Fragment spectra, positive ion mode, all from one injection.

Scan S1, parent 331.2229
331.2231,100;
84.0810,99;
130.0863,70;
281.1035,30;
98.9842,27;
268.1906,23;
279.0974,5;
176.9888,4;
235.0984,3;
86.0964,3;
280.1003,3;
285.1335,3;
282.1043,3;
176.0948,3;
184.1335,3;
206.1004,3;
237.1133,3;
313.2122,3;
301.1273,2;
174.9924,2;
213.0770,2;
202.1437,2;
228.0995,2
Ion C16H31N2O5+, likely [M+H]+ of C16H30N2O5; structure open. Likely class: Carboxylic acids and derivatives. This scan alone may not settle the call. RT 294 s. Collision energy 30.
Peak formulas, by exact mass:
84.0810 C5H10N+
130.0863 C6H12NO2+
268.1906 C15H26NO3+ (loss of CH5NO2)
331.2231 C16H31N2O5+ (precursor)
Possible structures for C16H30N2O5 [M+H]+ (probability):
0.11 NC(CCCCNC(=O)CCCCCCCCC(=O)O)C(=O)O (in silico)
0.07 NCCCCC(NC(=O)CCCCCCCCC(=O)O)C(=O)O (in silico)
0.82 none of these

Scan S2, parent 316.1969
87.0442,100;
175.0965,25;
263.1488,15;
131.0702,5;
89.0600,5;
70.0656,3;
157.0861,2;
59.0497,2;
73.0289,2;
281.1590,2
Best ion formula, uncertain: C12H30NO8+. RT 277 s. Collision energy 30.
Peak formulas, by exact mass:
87.0442 C4H7O2+
89.0600 C4H9O2+
131.0702 C6H11O3+
263.1488 C12H23O6+ (loss of 2 H2O + NH3)

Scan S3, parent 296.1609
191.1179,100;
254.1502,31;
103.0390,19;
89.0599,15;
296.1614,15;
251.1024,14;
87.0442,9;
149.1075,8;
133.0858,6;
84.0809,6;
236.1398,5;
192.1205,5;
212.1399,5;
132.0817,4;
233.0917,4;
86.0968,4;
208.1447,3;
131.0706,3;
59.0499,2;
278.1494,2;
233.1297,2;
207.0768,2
Mass differences fit C2H2O to 254.1502, C2H7N to 251.1024. Candidate ion formulas, none certain: C14H22N3O4+ (90% of fragment height). Top candidate: [M+H]+ of C14H21N3O4. If C14H22N3O4+: assigned ions: 254.1502 C12H20N3O3+, 251.1024 C12H15N2O4+, 236.1398 C12H18N3O2+, 212.1399 C10H18N3O2+, 191.1179 C11H15N2O+, 149.1075 C9H13N2+, 103.0390 C4H7O3+, 87.0442 C4H7O2+, 84.0809 C5H10N+. RT 287 s. Collision energy 30.

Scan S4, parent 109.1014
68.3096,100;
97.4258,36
Best ion formula, uncertain: C8H13+. May be an in-source fragment. Much of the strong signal is not assigned to this ion. The spectrum may be mixed. RT 292 s. Collision energy 30.

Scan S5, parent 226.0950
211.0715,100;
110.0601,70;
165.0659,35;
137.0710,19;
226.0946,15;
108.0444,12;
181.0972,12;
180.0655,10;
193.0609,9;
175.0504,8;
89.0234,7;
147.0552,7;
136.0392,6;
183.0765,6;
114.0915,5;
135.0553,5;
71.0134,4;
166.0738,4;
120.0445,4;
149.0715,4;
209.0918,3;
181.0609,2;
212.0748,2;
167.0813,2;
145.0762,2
Small ions: 137.0710 C7H9N2O+, 114.0915 C6H12NO+, 110.0601 C6H8NO+, 108.0444 C6H6NO+, 89.0234 C3H5O3+. RT 291 s. Collision energy 30.

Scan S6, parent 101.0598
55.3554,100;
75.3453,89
Best ion formula, uncertain: C5H9O2+. This scan alone may not settle the call. Much of the strong signal is not assigned to this ion. The spectrum may be mixed. RT 291 s. Collision energy 30.

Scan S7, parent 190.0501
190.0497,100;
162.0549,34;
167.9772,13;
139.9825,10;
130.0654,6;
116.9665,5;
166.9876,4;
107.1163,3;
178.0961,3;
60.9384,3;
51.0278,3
Likely Kynurenic acid, O=C(O)c1cc(=O)c2ccccc2[nH]1 (C10H7NO3, [M+H]+). Likely class: Quinolines and derivatives. RT 288 s. Collision energy 30.
Peak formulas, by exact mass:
162.0549 C9H8NO2+ (loss of CO)
190.0497 C10H8NO3+ (precursor)
Possible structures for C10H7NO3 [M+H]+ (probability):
0.75 Kynurenic acid, O=C(O)c1cc(=O)c2ccccc2[nH]1
0.25 none of these

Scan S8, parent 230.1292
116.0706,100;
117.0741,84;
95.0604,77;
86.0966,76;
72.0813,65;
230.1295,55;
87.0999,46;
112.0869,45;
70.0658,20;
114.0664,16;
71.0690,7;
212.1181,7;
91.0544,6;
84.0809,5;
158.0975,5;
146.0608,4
Best ion formula, uncertain: C13H16N3O+. Another ion of the same compound would help confirm this. The spectrum may be mixed. RT 283 s. Collision energy 30.
Peak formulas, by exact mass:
70.0658 C4H8N+
72.0813 C4H10N+
84.0809 C5H10N+
86.0966 C5H12N+
91.0544 C7H7+
95.0604 C5H7N2+
112.0869 C5H10N3+
114.0664 C4H8N3O+
146.0608 C9H8NO+ (loss of C4H8N2)
212.1181 C13H14N3+ (loss of H2O)
230.1295 C13H16N3O+ (precursor)

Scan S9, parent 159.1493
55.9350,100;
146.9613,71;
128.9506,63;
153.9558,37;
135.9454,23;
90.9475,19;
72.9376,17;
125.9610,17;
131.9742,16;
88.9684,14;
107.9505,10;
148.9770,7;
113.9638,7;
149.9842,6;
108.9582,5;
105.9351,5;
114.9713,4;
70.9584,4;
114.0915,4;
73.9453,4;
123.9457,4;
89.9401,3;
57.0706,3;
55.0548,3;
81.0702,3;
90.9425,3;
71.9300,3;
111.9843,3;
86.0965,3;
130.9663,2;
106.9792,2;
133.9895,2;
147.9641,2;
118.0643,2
Best ion formula, uncertain: C8H19N2O+. May be an in-source fragment. Much of the strong signal is not assigned to this ion. The spectrum may be mixed. RT 286 s. Collision energy 30.

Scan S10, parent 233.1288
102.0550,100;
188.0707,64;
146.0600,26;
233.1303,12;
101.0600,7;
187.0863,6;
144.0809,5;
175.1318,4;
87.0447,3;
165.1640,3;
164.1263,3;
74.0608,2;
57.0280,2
Likely 2-(dimethylamino)-3-(1H-indol-3-yl)propanoic acid, CN(C)C(Cc1c[nH]c2ccccc12)C(=O)O (C13H16N2O2, [M+H]+). Likely class: Indoles and derivatives. RT 294 s. Collision energy 30.
Peak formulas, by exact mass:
101.0600 C5H9O2+
102.0550 C4H8NO2+ (piece *C(C(=O)O)N(C)C)
144.0809 C10H10N+ (loss of C3H7NO2)
146.0600 C9H8NO+ (loss of C4H9NO)
187.0863 C11H11N2O+ (loss of C2H6O)
188.0707 C11H10NO2+ (loss of C2H7N)
233.1303 C13H17N2O2+ (precursor)
Possible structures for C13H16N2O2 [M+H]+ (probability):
0.77 2-(dimethylamino)-3-(1H-indol-3-yl)propanoic acid, CN(C)C(Cc1c[nH]c2ccccc12)C(=O)O
0.23 none of these

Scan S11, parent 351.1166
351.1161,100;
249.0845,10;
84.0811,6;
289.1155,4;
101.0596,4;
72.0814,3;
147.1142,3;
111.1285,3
Ion C14H20N2NaO7+, likely [M+Na]+ of C14H20N2O7; structure open. Another ion of the same compound would help confirm this. RT 292 s. Collision energy 30.
Peak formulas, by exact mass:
72.0814 C4H10N+
84.0811 C5H10N+
101.0596 C5H9O2+
249.0845 C10H14N2NaO4+
289.1155 C13H18N2NaO4+ (loss of CH2O3)
351.1161 C14H20N2NaO7+ (precursor)

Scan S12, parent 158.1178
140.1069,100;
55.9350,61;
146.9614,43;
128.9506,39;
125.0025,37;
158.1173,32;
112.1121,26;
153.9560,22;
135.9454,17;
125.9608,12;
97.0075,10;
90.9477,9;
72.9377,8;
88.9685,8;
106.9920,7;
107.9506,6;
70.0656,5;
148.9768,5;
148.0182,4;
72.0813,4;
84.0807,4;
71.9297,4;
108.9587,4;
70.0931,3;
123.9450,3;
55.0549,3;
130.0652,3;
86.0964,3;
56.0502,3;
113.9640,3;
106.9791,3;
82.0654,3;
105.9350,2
The ion is C8H16NO2+. Much of the strong signal is not assigned to this ion. RT 276 s. Collision energy 30.

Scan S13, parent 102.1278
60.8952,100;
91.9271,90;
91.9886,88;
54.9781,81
Best ion formula, uncertain: C6H16N+. Much of the strong signal is not assigned to this ion. The spectrum may be mixed. RT 280 s. Collision energy 30.

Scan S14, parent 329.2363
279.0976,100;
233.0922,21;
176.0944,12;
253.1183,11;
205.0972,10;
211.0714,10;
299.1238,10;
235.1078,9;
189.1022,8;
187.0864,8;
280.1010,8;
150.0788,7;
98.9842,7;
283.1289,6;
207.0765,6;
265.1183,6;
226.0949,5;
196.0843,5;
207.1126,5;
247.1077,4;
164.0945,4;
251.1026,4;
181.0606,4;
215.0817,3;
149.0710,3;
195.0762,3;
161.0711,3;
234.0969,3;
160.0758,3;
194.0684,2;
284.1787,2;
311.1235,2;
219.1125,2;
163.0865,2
Best ion formula, uncertain: C14H34NO7+. The selected precursor is its M+1 isotope peak. The spectrum may be mixed. RT 295 s. Collision energy 30.

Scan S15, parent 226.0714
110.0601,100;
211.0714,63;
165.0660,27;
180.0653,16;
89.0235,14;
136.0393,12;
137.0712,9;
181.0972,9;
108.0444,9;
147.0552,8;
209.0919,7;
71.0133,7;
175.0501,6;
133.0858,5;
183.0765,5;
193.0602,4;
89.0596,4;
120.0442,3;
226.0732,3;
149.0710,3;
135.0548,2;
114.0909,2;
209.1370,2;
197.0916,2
Best ion formula, uncertain: C10H12NO5+. Another ion of the same compound would help confirm this. The spectrum may be mixed. RT 280 s. Collision energy 30.
Peak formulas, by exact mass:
71.0133 C3H3O2+
89.0235 C3H5O3+
108.0444 C6H6NO+
110.0601 C6H8NO+
136.0393 C7H6NO2+ (loss of C3H6O3)
180.0653 C9H10NO3+ (loss of CH2O2)
226.0732 C10H12NO5+ (precursor)

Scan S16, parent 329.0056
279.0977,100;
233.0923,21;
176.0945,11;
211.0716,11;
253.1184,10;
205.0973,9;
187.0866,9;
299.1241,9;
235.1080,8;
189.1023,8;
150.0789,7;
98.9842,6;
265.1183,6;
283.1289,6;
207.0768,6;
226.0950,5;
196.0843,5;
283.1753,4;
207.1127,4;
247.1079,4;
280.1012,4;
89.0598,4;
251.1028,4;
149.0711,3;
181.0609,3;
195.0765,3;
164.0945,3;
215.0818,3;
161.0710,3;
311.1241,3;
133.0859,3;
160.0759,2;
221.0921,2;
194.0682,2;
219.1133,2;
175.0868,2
Best ion formula, uncertain: C9H19Cl3O4P+. The selected precursor is its M+2 isotope peak. The spectrum may be mixed. RT 294 s. Collision energy 30.

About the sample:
Acquired on: Thermo Scientific Q Exactive Plus
